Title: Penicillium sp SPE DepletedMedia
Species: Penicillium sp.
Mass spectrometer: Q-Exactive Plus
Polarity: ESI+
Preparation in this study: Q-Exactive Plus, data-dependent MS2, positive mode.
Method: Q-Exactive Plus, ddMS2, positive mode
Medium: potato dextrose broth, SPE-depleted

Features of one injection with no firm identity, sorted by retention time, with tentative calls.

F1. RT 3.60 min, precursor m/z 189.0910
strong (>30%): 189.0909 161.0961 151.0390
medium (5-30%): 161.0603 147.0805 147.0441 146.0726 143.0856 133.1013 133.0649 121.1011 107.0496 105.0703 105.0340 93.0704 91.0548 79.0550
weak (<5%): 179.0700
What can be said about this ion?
Low-mass fragments fit 143.0856 C11H11+, 133.1013 C10H13+, 133.0649 C9H9O+, 107.0496 C7H7O+, 105.0703 C8H9+, 93.0704 C7H9+, 91.0548 C7H7+, 79.0550 C6H7+.

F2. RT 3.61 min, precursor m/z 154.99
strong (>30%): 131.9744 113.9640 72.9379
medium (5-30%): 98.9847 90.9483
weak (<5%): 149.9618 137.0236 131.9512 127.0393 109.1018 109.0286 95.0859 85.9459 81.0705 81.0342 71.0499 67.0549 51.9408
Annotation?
Reads as inorganic or metal-containing ion.

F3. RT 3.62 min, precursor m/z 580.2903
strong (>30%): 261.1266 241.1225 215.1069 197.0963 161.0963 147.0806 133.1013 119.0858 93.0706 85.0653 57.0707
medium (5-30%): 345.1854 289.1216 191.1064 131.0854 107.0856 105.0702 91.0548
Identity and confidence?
Low-mass fragments fit 161.0963 C11H13O+, 147.0806 C10H11O+, 133.1013 C10H13+, 119.0858 C9H11+, 107.0856 C8H11+, 105.0702 C8H9+, 93.0706 C7H9+, 91.0548 C7H7+, 85.0653 C5H9O+.

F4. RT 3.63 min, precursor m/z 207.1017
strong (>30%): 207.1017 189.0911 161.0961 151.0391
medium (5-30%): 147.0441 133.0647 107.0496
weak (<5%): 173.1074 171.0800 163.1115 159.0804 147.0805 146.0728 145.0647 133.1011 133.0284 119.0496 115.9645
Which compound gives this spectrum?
Low-mass fragments fit 151.0391 C8H7O3+, 107.0496 C7H7O+.

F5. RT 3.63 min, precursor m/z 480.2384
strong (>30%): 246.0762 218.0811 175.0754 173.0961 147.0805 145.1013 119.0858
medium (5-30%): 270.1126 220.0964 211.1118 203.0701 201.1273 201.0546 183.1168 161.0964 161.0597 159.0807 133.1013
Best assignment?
Low-mass fragments fit 161.0964 C11H13O+, 147.0805 C10H11O+, 145.1013 C11H13+, 133.1013 C10H13+, 119.0858 C9H11+.

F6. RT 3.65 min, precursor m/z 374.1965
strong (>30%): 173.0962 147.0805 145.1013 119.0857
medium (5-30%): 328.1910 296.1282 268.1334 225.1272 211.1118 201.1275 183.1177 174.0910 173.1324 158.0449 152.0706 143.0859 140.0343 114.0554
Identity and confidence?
Low-mass fragments fit 147.0805 C10H11O+, 145.1013 C11H13+, 143.0859 C11H11+, 140.0343 C6H6NO3+, 119.0857 C9H11+, 114.0554 C5H8NO2+.

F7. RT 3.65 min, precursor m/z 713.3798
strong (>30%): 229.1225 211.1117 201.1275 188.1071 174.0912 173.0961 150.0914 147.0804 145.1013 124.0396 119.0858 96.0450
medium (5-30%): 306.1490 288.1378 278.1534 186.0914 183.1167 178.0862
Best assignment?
Low-mass fragments fit 150.0914 C9H12NO+, 145.1013 C11H13+, 124.0396 C6H6NO2+, 119.0858 C9H11+, 96.0450 C5H6NO+.

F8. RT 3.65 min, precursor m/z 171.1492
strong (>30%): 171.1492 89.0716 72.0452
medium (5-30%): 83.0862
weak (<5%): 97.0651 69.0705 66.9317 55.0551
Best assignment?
Low-mass fragments fit 89.0716 C3H9N2O+, 83.0862 C6H11+, 72.0452 C3H6NO+.

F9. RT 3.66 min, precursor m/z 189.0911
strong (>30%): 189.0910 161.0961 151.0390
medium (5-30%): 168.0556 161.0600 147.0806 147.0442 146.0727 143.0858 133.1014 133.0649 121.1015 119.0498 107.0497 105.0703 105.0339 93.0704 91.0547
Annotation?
Low-mass fragments fit 147.0806 C10H11O+, 143.0858 C11H11+, 133.1014 C10H13+, 133.0649 C9H9O+, 107.0497 C7H7O+, 105.0703 C8H9+, 93.0704 C7H9+, 91.0547 C7H7+.

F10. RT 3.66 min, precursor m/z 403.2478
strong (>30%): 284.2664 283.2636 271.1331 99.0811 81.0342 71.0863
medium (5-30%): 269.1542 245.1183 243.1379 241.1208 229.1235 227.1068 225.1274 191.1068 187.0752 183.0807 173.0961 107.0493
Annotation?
Low-mass fragments fit 107.0493 C7H7O+, 99.0811 C6H11O+, 81.0342 C5H5O+, 71.0863 C5H11+.

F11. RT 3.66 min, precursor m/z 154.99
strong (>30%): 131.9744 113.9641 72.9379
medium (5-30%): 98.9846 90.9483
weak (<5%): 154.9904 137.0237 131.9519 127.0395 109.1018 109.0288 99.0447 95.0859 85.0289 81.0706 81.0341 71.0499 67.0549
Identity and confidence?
Reads as inorganic or metal-containing ion.

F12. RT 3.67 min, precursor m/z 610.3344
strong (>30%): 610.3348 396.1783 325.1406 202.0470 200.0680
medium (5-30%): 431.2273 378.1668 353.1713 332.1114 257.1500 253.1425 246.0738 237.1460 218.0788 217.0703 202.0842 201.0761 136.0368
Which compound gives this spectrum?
Unassigned.

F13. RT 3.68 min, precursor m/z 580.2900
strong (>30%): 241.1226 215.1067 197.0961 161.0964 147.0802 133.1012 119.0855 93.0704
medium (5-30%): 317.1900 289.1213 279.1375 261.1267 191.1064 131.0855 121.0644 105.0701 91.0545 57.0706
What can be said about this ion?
Low-mass fragments fit 161.0964 C11H13O+, 133.1012 C10H13+, 131.0855 C10H11+, 119.0855 C9H11+, 105.0701 C8H9+, 93.0704 C7H9+, 91.0545 C7H7+, 57.0706 C4H9+.

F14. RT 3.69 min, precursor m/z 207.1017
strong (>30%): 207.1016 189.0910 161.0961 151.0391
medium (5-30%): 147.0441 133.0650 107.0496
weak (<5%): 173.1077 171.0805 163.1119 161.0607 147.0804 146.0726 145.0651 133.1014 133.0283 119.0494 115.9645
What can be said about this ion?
Low-mass fragments fit 151.0391 C8H7O3+, 133.0650 C9H9O+, 107.0496 C7H7O+.

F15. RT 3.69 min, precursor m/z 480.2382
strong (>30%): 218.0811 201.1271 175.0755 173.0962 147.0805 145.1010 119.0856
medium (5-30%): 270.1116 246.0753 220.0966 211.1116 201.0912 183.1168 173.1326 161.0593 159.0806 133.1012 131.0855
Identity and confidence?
Low-mass fragments fit 173.1326 C13H17+, 159.0806 C11H11O+, 133.1012 C10H13+, 131.0855 C10H11+, 119.0856 C9H11+.

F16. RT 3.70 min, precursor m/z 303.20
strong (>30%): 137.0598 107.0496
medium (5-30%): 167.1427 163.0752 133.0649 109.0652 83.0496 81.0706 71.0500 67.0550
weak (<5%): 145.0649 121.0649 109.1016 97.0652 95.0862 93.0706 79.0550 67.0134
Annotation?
Low-mass fragments fit 83.0496 C5H7O+, 81.0706 C6H9+, 67.0550 C5H7+.

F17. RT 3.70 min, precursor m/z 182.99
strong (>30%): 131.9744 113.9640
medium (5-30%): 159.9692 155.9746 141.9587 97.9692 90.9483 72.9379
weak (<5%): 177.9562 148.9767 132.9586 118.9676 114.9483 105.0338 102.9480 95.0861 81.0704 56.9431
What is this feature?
Reads as inorganic or metal-containing ion.

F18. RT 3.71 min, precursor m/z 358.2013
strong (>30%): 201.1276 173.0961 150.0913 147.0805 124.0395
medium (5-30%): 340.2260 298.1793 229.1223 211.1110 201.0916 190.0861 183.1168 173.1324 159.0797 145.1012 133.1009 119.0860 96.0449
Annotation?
Low-mass fragments fit 147.0805 C10H11O+, 145.1012 C11H13+, 124.0395 C6H6NO2+, 119.0860 C9H11+, 96.0449 C5H6NO+.

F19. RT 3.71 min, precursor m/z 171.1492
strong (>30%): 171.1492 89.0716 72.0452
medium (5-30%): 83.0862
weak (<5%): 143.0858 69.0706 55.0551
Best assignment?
Low-mass fragments fit 89.0716 C3H9N2O+, 83.0862 C6H11+, 72.0452 C3H6NO+.

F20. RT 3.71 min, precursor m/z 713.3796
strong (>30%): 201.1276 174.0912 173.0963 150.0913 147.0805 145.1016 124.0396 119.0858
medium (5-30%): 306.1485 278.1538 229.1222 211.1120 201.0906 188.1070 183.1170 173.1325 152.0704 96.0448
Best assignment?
Low-mass fragments fit 173.0963 C12H13O+, 145.1016 C11H13+, 124.0396 C6H6NO2+, 119.0858 C9H11+, 96.0448 C5H6NO+.

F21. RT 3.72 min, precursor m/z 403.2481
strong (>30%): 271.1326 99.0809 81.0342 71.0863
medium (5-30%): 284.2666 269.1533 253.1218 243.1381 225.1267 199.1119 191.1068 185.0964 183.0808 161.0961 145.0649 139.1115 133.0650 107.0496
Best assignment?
Low-mass fragments fit 145.0649 C10H9O+, 107.0496 C7H7O+, 99.0809 C6H11O+, 81.0342 C5H5O+, 71.0863 C5H11+.

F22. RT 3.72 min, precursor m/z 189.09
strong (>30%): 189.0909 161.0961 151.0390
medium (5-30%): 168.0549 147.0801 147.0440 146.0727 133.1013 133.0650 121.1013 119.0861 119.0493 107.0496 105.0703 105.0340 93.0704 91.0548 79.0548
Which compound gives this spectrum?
Low-mass fragments fit 133.1013 C10H13+, 121.1013 C9H13+, 119.0861 C9H11+, 107.0496 C7H7O+, 105.0703 C8H9+, 93.0704 C7H9+, 91.0548 C7H7+, 79.0548 C6H7+.

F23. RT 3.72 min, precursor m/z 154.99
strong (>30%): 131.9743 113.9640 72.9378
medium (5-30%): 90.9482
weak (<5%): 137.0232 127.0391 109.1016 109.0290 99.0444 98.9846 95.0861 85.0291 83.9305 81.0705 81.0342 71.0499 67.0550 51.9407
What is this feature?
Reads as inorganic or metal-containing ion.

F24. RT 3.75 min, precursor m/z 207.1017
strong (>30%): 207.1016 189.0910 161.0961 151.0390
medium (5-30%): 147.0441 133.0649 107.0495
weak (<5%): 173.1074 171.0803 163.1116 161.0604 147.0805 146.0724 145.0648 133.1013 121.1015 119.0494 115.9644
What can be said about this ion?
Low-mass fragments fit 133.0649 C9H9O+, 107.0495 C7H7O+.

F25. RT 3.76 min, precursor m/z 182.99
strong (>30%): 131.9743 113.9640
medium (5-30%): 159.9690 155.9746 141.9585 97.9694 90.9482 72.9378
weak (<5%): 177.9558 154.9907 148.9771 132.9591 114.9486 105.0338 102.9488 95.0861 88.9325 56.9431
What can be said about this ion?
Reads as inorganic or metal-containing ion.
